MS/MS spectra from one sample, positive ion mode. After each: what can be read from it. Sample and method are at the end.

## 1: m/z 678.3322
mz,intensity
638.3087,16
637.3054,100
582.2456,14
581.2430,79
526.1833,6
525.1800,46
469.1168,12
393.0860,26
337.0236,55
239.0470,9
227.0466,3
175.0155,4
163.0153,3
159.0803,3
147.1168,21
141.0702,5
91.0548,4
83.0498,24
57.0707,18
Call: Tentative composition C35H54NO8P2+. This ion alone may not settle the call. (p = 0.71). RT = 4.2 min.
Peak assignments: 57.0707 = C4H9+ | 83.0498 = C5H7O+ | 141.0702 = C11H9+ | 147.1168 = C11H15+ | 175.0155 = C6H8O4P+ | 393.0860 = C15H23O8P2+ | 469.1168 = C21H27O8P2+ | 525.1800 = C25H35O8P2+ | 581.2430 = C29H43O8P2+ loss of C6H11N | 637.3054 = C33H51O8P2+ loss of C2H3N

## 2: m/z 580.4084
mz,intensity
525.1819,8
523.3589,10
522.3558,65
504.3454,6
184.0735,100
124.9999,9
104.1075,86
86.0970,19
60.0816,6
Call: Tentative composition C28H59N3O7P+. (p = 0.74). RT = 4.2 min.
Peak assignments: 60.0816 = C3H10N+ | 86.0970 = C5H12N+ | 104.1075 = C5H14NO+ | 504.3454 = C26H51NO6P+ loss of C2H8N2O | 522.3558 = C26H53NO7P+ loss of C2H6N2

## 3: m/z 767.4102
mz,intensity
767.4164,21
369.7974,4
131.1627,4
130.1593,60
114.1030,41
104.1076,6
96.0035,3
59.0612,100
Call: Tentative composition C42H64KO10+. This ion alone may not settle the call. Some main peaks are unassigned, so the spectrum may be mixed. RT = 4.2 min

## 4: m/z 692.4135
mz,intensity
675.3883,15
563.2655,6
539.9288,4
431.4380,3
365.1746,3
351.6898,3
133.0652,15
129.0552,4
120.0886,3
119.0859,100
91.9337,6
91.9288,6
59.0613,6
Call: Mass differences fit NH3 to 675.3883. By mass alone: 59.0613 C2H7N2+. Ranked ion formulas (unconfirmed): C36H58N3O10+ (79% of fragment height). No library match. RT = 4.2 min

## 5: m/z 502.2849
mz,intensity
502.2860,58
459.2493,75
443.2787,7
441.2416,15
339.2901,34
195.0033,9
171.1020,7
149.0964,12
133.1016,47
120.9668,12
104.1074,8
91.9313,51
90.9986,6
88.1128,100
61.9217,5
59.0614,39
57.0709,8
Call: By mass alone: 104.1074 C5H14NO+, 88.1128 C5H14N+, 59.0614 C2H7N2+, 57.0709 C4H9+. No formula scored well. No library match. RT = 4.2 min

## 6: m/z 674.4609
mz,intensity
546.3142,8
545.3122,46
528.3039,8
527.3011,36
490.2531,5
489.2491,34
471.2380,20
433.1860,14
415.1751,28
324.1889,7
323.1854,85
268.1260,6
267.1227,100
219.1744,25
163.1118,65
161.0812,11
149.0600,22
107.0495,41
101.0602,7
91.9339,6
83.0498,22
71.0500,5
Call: Likely CC(C)(C)c1cc(CCC(=O)OCC(CO)(CO)COC(=O)CCc2cc(C(C)(C)C)c(O)c(C(C)(C)C)c2)cc(C(C)(C)C)c1O (C39H60O8, [M+NH4]+). (p = 0.76). RT = 4.2 min.
Possible structures for C39H60O8 [M+NH4]+ (probability): CC(C)(C)c1cc(CCC(=O)OCC(CO)(CO)COC(=O)CCc2cc(C(C)(C)C)c(O)c(C(C)(C)C)c2)cc(C(C)(C)C)c1O 0.76 | not listed 0.24
Peak assignments: 71.0500 = C4H7O+ | 83.0498 = C5H7O+ | 101.0602 = C5H9O2+ | 107.0495 = C7H7O+ hydroxybenzyl | 149.0600 = C9H9O2+ | 161.0812 = C7H13O4+ | 163.1118 = C11H15O+ | 219.1744 = C15H23O+ from *Cc1cc(C(C)(C)C)c(O)c(C(C)(C)C)c1 | 267.1227 = C14H19O5+ | 323.1854 = C18H27O5+ | 433.1860 = C23H29O8+ | 489.2491 = C27H37O8+ | 545.3122 = C31H45O8+

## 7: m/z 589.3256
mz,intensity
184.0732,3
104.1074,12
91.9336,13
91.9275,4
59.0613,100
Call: By mass alone: 104.1074 C5H14NO+, 59.0613 C2H7N2+. No formula scored well. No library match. RT = 4.3 min

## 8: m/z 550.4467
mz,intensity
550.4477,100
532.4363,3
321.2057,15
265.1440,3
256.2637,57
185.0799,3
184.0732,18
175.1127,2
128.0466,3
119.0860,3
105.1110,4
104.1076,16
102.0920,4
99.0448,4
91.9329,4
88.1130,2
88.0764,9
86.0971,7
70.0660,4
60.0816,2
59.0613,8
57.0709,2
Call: By mass alone: 104.1076 C5H14NO+, 88.0764 C4H10NO+, 86.0971 C5H12N+, 70.0660 C4H8N+, 59.0613 C2H7N2+. Commonly read as 104.1076 (choline), though other structures fit. No formula scored well. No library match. RT = 4.3 min

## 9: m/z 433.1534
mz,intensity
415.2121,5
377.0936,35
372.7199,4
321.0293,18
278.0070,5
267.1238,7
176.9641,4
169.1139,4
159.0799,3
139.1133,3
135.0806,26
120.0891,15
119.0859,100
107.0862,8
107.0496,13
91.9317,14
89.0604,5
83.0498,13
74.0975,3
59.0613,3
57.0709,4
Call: Mass differences fit C4H8 to 377.0936. By mass alone: 107.0862 C8H11+. Ranked ion formulas (unconfirmed): C28H21N2O3+ (79% of fragment height). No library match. RT = 4.3 min

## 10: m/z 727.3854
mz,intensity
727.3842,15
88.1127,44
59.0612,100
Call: Tentative composition C36H61N2O9P2+. This ion alone may not settle the call. (p = 0.75). RT = 4.3 min.
Peak assignments: 59.0612 = C2H7N2+ | 88.1127 = C5H14N+ | 727.3842 = C36H61N2O9P2+ precursor

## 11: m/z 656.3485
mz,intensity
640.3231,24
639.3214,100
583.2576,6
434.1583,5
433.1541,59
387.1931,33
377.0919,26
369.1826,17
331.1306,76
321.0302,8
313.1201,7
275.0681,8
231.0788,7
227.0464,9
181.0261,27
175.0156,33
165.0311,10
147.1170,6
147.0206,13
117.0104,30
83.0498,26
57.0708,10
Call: Mass differences fit NH3 to 639.3214. By mass alone: 57.0708 C4H9+. Ranked ion formulas (unconfirmed): C42H46N3O4+ (100% of fragment height); C35H50N3O9+ (100% of fragment height). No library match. RT = 4.3 min

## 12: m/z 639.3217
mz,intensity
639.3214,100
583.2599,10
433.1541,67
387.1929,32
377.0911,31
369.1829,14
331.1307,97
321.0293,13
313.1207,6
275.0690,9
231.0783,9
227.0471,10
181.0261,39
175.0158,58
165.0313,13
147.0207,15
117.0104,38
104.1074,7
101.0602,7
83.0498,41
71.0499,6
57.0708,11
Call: Mass differences fit C4H8 to 583.2599. By mass alone: 104.1074 C5H14NO+, 57.0708 C4H9+. No formula scored well. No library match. RT = 4.3 min

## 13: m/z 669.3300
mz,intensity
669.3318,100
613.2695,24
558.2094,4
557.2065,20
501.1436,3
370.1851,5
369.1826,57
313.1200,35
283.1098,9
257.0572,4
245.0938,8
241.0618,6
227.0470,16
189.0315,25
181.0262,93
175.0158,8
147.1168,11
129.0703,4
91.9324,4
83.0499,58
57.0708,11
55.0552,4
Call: Likely formula C34H54O9P2 ([M+H]+, ion C34H55O9P2+). (p = 0.85). RT = 4.3 min.
Possible structures for C34H54O9P2 [M+H]+ (probability): COP(=O)(OCC1(CO)COP(=O)(Oc2ccc(C(C)(C)C)cc2C(C)(C)C)OC1)Oc1ccc(C(C)(C)C)cc1C(C)(C)C (in silico) 0.19 | not listed 0.81
Peak assignments: 55.0552 = C4H7+ | 57.0708 = C4H9+ | 83.0499 = C5H7O+ | 129.0703 = C10H9+ | 147.1168 = C11H15+ | 175.0158 = C6H8O4P+ | 181.0262 = C5H10O5P+ | 189.0315 = C7H10O4P+ | 227.0470 = C10H12O4P+ | 241.0618 = C11H14O4P+ | 245.0938 = C11H18O4P+ | 257.0572 = C11H14O5P+ | 283.1098 = C14H20O4P+ | 313.1200 = C15H22O5P+ | 369.1826 = C19H30O5P+ | 557.2065 = C26H39O9P2+ | 613.2695 = C30H47O9P2+ loss of C4H8 | 669.3318 = C34H55O9P2+ precursor

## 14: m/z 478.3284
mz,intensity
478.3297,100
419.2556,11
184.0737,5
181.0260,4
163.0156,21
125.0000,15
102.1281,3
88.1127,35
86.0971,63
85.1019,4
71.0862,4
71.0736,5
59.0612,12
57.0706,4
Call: Probably LPC 16:0, C24H50NO7P, as [M+H-H2O]+. (p = 0.79). RT = 4.3 min.
Peak assignments: 57.0706 = C4H9+ | 71.0862 = C5H11+ | 85.1019 = C6H13+ | 86.0971 = C5H12N+ | 88.1127 = C5H14N+ | 102.1281 = C6H16N+ | 125.0000 = C2H6O4P+ | 163.0156 = C5H8O4P+ | 181.0260 = C5H10O5P+ | 184.0737 = C5H15NO4P+ | 419.2556 = C21H40O6P+ loss of C3H9N | 478.3297 = C24H49NO6P+ precursor

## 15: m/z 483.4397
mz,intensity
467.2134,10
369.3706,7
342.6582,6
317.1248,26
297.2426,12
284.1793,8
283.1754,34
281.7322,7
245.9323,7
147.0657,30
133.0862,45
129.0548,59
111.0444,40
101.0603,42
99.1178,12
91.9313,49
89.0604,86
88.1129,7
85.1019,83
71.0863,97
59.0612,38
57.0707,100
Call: Tentative composition C30H59O4+. (p = 0.57). RT = 4.4 min.
Possible structures for C30H58O4 [M+H]+ (probability): didodecyl hexanedioate, CCCCCCCCCCCCOC(=O)CCCCC(=O)OCCCCCCCCCCCC 0.05 | bis(10-methylundecyl) hexanedioate, CC(C)CCCCCCCCCOC(=O)CCCCC(=O)OCCCCCCCCCC(C)C 0.05 | not listed 0.90
Peak assignments: 57.0707 = C4H9+ | 71.0863 = C5H11+ | 85.1019 = C6H13+ | 99.1178 = C7H15+ | 101.0603 = C5H9O2+ | 111.0444 = C6H7O2+ | 129.0548 = C6H9O3+ | 147.0657 = C6H11O4+ | 297.2426 = C18H33O3+ | 369.3706 = C24H49O2+

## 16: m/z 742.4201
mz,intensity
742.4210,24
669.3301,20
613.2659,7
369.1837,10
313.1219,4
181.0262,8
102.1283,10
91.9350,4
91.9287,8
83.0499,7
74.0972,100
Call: By mass alone: 102.1283 C6H16N+, 74.0972 C4H12N+. No formula scored well. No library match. RT = 4.4 min

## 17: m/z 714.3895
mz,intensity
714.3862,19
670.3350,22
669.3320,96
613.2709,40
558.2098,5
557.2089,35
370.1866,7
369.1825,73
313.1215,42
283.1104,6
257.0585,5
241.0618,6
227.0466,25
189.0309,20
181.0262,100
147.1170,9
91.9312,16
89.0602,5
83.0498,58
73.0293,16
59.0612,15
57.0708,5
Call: Mass differences fit C2H7N to 669.3320. By mass alone: 89.0602 C4H9O2+, 73.0293 C3H5O2+, 59.0612 C2H7N2+, 57.0708 C4H9+. No formula scored well. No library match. RT = 4.4 min

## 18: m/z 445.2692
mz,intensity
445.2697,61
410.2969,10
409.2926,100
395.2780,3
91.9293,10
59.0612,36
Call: Mass differences fit HCl to 409.2926. By mass alone: 59.0612 C2H7N2+. No formula scored well. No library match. RT = 4.4 min

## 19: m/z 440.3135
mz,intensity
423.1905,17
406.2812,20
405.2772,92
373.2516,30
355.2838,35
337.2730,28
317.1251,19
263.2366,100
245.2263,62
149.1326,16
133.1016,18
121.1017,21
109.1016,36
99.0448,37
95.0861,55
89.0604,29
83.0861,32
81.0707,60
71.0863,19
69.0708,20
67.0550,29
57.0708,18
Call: Mass differences fit H2O + NH3 to 405.2772. By mass alone: 95.0861 C7H11+, 89.0604 C4H9O2+, 83.0861 C6H11+, 81.0707 C6H9+, 71.0863 C5H11+, 69.0708 C5H9+, 67.0550 C5H7+, 57.0708 C4H9+. Commonly read as 89.0604 (polyethylene glycol unit), though other structures fit. Ranked ion formulas (unconfirmed): C28H42NO3+ (87% of fragment height); C21H47NO6P+ (92% of fragment height). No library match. RT = 4.4 min

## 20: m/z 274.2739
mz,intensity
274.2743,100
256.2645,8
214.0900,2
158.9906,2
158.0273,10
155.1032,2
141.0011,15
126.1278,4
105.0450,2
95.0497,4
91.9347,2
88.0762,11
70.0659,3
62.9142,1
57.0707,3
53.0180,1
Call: Composition C16H36NO2+; not identified further. RT = 4.4 min

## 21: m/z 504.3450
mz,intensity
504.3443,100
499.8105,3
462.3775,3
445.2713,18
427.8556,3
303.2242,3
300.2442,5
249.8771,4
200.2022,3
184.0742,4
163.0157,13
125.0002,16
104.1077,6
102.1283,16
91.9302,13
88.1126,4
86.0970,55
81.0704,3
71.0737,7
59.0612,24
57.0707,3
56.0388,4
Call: Tentative composition C26H51NO6P+. This scan alone may not settle the call. (p = 0.82). RT = 4.4 min.
Peak assignments: 57.0707 = C4H9+ | 81.0704 = C6H9+ | 86.0970 = C5H12N+ | 88.1126 = C5H14N+ | 102.1283 = C6H16N+ | 104.1077 = C5H14NO+ | 125.0002 = C2H6O4P+ | 163.0157 = C5H8O4P+ | 184.0742 = C5H15NO4P+ | 200.2022 = C12H26NO+ | 445.2713 = C23H42O6P+ loss of C3H9N | 504.3443 = C26H51NO6P+ precursor

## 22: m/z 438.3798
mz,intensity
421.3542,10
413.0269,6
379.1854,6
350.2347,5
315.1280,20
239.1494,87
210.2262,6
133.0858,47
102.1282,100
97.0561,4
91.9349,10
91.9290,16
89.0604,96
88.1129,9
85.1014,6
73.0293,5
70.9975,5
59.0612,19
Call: Tentative composition C23H52NO6+. Class: Organooxygen compounds. (p = 0.76). RT = 4.4 min.
Peak assignments: 73.0293 = C3H5O2+ | 85.1014 = C6H13+ | 239.1494 = C10H23O6+ | 421.3542 = C23H49O6+ loss of NH3

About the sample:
Organism or sample type: Homo sapiens
MS platform: Q-Exactive
Study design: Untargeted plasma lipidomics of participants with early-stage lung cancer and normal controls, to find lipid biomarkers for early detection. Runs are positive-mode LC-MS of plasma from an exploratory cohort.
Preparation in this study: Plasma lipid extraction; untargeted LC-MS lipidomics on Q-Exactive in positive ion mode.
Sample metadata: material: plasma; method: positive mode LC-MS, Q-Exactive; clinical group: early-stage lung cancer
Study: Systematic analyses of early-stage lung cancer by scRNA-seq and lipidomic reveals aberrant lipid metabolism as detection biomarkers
